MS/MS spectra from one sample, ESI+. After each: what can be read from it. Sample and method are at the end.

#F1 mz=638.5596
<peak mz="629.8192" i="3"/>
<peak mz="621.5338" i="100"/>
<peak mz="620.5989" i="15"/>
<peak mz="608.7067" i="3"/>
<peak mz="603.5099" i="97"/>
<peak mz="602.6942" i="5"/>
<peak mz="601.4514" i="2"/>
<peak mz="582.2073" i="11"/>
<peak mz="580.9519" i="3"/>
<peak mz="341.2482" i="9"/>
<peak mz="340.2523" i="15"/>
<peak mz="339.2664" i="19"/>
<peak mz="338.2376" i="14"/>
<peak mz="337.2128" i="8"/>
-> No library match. Ranked ion formulas (unconfirmed): C41H72N3O2+ 0.36; C39H77NO3P+ 0.13. Neutral losses: NH3 to 621.5338. Observed at 22.4 min.

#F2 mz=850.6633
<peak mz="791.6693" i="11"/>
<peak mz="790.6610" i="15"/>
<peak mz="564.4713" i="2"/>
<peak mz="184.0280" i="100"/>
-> Ion formula C50H93NO7P+; adduct and structure open. Class: Glycerophospholipids. This scan alone may not settle the call. (p = 0.91). Observed at 22.9 min.
Assigned peaks: 184.0280: C8H9O3P+•

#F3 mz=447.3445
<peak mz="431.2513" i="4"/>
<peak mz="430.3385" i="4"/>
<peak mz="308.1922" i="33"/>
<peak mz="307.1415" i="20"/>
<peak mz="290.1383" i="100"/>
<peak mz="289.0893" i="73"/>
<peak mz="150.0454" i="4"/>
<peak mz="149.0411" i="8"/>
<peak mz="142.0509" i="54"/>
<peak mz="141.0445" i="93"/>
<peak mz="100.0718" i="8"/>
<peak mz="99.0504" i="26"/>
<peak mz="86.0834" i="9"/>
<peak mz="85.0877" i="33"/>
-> Best ion formula, uncertain: C28H47O4+. This scan alone may not settle the call. Some main peaks are unassigned, so the spectrum may be mixed. Observed at 22.7 min.

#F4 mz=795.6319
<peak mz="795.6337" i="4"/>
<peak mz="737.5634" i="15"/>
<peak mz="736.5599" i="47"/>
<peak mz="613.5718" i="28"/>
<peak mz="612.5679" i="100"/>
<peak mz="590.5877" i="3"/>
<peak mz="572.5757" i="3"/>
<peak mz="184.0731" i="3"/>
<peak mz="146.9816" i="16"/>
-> Ion C44H89N2NaO6P+, likely [M+Na]+ of C44H89N2O6P; structure open. Class: Sphingolipids. (p = 0.78). Observed at 22.5 min.
Assigned peaks: 795.6337: C44H89N2NaO6P+ precursor | 736.5599: C41H80NNaO6P+ loss of C3H9N | 146.9816: C2H5NaO4P+

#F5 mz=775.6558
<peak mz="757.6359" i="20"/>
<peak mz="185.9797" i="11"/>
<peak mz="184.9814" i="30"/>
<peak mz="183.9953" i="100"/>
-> Best ion formula, uncertain: C44H90N2O6P+. The selected precursor is its M+2 isotope peak. Observed at 22.5 min.

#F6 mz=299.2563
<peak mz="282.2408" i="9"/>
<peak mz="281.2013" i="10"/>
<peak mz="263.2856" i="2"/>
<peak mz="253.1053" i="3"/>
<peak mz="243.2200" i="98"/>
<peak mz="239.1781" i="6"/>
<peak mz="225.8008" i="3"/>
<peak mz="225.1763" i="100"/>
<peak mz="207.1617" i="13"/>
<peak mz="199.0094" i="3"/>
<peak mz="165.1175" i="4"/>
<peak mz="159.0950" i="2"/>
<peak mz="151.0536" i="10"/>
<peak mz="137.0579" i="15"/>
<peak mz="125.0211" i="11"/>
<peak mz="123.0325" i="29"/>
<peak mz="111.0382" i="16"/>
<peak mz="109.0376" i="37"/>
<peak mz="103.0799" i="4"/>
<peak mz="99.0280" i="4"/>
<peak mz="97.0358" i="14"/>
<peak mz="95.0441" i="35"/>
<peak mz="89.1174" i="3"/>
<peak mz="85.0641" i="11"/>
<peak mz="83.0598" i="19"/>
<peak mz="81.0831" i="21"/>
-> Best ion formula, uncertain: C18H35O3+. Some main peaks are unassigned, so the spectrum may be mixed. Observed at 22.5 min.

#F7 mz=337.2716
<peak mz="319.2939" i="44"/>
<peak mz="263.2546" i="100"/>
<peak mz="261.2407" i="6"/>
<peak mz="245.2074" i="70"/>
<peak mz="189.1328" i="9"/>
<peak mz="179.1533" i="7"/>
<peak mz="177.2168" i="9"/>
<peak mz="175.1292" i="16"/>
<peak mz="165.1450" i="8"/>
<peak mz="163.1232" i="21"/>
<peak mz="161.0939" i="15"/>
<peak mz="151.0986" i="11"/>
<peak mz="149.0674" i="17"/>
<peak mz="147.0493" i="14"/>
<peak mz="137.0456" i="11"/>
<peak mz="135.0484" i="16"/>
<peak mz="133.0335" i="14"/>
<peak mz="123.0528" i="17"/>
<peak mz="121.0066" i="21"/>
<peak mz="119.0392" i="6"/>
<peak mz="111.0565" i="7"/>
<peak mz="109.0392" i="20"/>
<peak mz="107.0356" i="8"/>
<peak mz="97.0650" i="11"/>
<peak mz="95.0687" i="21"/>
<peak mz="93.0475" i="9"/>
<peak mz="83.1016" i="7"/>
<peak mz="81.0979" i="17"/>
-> Ion formula C21H37O3+; adduct and structure open. This scan alone may not settle the call. Some main peaks are unassigned, so the spectrum may be mixed. Observed at 22.3 min.

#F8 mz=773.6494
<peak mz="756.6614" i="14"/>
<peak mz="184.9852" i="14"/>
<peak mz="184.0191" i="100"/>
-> Best ion formula, uncertain: C44H90N2O6P+. This scan alone may not settle the call. Observed at 22.6 min.

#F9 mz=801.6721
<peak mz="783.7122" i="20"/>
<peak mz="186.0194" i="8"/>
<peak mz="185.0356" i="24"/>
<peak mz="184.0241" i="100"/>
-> Best ion formula, uncertain: C46H92N2O6P+. The selected precursor is its M+2 isotope peak. Observed at 22.6 min.

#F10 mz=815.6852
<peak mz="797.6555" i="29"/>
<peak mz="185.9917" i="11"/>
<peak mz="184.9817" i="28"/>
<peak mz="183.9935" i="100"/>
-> Best ion formula, uncertain: C47H94N2O6P+. The selected precursor is its M+2 isotope peak. Observed at 23.1 min.

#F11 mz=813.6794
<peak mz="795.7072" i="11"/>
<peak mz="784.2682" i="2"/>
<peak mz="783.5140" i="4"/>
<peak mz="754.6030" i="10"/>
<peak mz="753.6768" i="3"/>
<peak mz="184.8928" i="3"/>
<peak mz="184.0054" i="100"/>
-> Best ion formula, uncertain: C47H94N2O6P+. This scan alone may not settle the call. Some main peaks are unassigned, so the spectrum may be mixed. Observed at 22.6 min.

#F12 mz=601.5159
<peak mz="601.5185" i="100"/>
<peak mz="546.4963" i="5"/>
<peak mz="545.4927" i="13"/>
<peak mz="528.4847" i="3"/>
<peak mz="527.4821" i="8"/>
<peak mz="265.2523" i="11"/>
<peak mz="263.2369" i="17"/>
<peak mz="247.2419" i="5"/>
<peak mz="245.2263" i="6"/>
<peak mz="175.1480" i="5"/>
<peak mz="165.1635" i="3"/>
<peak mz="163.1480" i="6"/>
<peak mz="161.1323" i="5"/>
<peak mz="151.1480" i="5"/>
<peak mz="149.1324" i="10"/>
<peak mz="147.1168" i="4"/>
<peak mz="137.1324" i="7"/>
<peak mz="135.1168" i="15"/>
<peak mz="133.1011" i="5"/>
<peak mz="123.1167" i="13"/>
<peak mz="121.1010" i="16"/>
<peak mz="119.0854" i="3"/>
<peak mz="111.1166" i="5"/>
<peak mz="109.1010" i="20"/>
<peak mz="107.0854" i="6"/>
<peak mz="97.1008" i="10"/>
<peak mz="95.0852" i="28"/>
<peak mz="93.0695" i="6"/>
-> Best ion formula, uncertain: C39H69O4+. (p = 0.85). Observed at 22.2 min.
Assigned peaks: 601.5185: C39H69O4+ precursor | 545.4927: C36H65O3+ loss of C3H4O | 527.4821: C36H63O2+ loss of C3H6O2 | 265.2523: C18H33O+ | 263.2369: C18H31O+ | 247.2419: C18H31+ | 245.2263: C18H29+ | 175.1480: C13H19+ | 165.1635: C12H21+ | 163.1480: C12H19+ | 161.1323: C12H17+ | 151.1480: C11H19+ | 149.1324: C11H17+ | 147.1168: C11H15+ | 137.1324: C10H17+ | 135.1168: C10H15+ | 133.1011: C10H13+ | 123.1167: C9H15+ | 121.1010: C9H13+ | 119.0854: C9H11+ | 111.1166: C8H15+ | 109.1010: C8H13+ | 107.0854: C8H11+ | 97.1008: C7H13+ | 95.0852: C7H11+ | 93.0695: C7H9+

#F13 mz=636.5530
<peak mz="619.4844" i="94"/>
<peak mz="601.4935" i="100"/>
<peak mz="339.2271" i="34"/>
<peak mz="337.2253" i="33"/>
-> Best ion formula, uncertain: C39H74NO5+. Some main peaks are unassigned, so the spectrum may be mixed. Observed at 22.2 min.

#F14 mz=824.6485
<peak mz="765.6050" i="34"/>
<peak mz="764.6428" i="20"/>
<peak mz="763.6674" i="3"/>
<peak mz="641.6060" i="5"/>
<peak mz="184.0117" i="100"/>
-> Best ion formula, uncertain: C48H91NO7P+. Class: Glycerophospholipids. This scan alone may not settle the call. (p = 0.88). Observed at 22.4 min.
Assigned peaks: 764.6428: C47H89O5P+•

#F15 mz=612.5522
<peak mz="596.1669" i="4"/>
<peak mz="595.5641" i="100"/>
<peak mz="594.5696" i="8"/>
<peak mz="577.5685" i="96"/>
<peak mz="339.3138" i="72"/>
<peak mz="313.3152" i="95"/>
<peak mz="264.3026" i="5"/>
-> Best ion formula, uncertain: C37H74NO5+. This scan alone may not settle the call. Some main peaks are unassigned, so the spectrum may be mixed. Observed at 23.1 min.

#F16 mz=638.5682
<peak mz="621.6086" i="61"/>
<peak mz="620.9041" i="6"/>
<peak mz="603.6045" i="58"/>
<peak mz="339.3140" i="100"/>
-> Best ion formula, uncertain: C39H76NO5+. This scan alone may not settle the call. Some main peaks are unassigned, so the spectrum may be mixed. Observed at 23.1 min.

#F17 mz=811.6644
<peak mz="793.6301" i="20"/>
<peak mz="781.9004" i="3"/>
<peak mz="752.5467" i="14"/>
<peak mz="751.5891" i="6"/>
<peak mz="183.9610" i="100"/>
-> Best ion formula, uncertain: C47H92N2O6P+. This scan alone may not settle the call. Some main peaks are unassigned, so the spectrum may be mixed. Observed at 22.4 min.

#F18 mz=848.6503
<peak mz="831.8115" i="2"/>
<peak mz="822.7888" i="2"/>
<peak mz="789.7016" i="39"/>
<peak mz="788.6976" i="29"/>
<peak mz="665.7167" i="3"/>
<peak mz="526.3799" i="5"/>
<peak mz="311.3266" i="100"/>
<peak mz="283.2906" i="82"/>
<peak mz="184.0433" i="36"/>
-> Best ion formula, uncertain: C50H91NO7P+. This scan alone may not settle the call. Some main peaks are unassigned, so the spectrum may be mixed. Observed at 22.7 min.

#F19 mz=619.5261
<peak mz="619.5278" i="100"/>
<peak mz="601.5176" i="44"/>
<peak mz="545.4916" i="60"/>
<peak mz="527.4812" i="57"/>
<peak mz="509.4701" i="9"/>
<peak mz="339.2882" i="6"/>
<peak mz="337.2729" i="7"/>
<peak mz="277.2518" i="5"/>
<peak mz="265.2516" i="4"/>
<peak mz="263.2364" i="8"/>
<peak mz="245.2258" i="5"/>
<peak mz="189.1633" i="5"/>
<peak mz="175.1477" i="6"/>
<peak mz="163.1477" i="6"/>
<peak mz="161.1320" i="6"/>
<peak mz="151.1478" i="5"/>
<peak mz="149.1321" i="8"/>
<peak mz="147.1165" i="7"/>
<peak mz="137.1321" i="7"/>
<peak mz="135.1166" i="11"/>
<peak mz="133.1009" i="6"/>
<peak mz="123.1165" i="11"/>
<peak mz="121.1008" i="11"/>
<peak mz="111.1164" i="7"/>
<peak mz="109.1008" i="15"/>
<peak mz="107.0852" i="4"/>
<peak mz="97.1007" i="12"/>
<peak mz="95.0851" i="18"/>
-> Ion C39H71O5+, likely [M+H]+ of C39H70O5; structure open. (p = 0.85). Observed at 22.3 min.
Assigned peaks: 619.5278: C39H71O5+ precursor | 601.5176: C39H69O4+ loss of H2O | 545.4916: C36H65O3+ loss of C3H6O2 | 527.4812: C36H63O2+ loss of C3H8O3 | 509.4701: C36H61O+ loss of C3H10O4 | 339.2882: C21H39O3+ | 337.2729: C21H37O3+ | 277.2518: C19H33O+ | 265.2516: C18H33O+ | 263.2364: C18H31O+ | 245.2258: C18H29+ | 189.1633: C14H21+ | 175.1477: C13H19+ | 163.1477: C12H19+ | 161.1320: C12H17+ | 151.1478: C11H19+ | 149.1321: C11H17+ | 147.1165: C11H15+ | 137.1321: C10H17+ | 135.1166: C10H15+ | 133.1009: C10H13+ | 123.1165: C9H15+ | 121.1008: C9H13+ | 111.1164: C8H15+ | 109.1008: C8H13+ | 107.0852: C8H11+ | 97.1007: C7H13+ | 95.0851: C7H11+

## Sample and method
Instrument: LTQ Velos ETD
Study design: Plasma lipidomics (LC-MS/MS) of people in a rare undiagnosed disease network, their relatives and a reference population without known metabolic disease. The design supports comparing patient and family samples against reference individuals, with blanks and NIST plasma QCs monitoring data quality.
Run type: pooled QC
Method: LC-MS/MS lipidomics positive mode
Project: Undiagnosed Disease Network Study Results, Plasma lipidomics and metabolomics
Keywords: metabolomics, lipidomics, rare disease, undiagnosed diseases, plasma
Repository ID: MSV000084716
